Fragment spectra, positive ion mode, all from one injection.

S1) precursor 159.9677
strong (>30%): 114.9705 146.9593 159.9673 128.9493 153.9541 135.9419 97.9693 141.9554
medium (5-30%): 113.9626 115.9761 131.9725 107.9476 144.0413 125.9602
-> Reads as inorganic or metal-containing ion. Confidence 0.80. Retention 14.9 min.

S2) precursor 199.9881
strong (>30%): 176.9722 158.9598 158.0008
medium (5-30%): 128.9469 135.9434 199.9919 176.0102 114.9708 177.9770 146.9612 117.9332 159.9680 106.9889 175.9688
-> Reads as inorganic or metal-containing ion. Confidence 0.80. Retention 14.9 min.

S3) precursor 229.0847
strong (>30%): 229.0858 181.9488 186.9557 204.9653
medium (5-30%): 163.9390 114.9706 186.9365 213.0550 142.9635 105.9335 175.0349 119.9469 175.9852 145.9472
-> The ion is C14H13O3+. This scan alone may not settle the call. Some main peaks are unassigned, so the spectrum may be mixed. Retention 15.0 min.

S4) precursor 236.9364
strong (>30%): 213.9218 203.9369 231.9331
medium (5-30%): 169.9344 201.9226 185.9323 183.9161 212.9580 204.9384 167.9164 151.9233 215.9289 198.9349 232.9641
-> Reads as inorganic or metal-containing ion. Confidence 0.80. Retention 14.9 min.

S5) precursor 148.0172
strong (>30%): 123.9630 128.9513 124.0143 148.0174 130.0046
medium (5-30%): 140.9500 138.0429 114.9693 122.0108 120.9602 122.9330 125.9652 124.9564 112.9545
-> Reads as inorganic or metal-containing ion. This scan alone may not settle the call. Confidence 0.65. Retention 14.9 min.

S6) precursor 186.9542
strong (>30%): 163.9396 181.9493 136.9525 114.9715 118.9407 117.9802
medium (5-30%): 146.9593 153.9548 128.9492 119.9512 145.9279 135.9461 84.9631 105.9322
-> Reads as inorganic or metal-containing ion. Confidence 0.80. Retention 15.0 min.

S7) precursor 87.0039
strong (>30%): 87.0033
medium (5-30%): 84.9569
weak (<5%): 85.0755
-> Reads as inorganic or metal-containing ion. Confidence 0.80. Retention 14.9 min.

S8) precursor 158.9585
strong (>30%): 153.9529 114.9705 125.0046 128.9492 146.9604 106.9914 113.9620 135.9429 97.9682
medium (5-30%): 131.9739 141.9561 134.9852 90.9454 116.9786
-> Reads as inorganic or metal-containing ion. Confidence 0.80. Retention 15.0 min.

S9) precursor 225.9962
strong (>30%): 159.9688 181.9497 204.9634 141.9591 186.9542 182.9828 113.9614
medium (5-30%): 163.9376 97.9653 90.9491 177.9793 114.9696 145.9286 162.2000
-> Reads as inorganic or metal-containing ion. This scan alone may not settle the call. Confidence 0.77. Retention 15.0 min.

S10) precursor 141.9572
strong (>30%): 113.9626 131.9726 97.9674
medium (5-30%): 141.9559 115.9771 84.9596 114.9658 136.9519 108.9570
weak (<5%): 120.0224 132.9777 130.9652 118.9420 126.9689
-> Reads as inorganic or metal-containing ion. Confidence 0.80. Retention 14.9 min.

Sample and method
MS platform: maXis 4G
Run type: blank
Study: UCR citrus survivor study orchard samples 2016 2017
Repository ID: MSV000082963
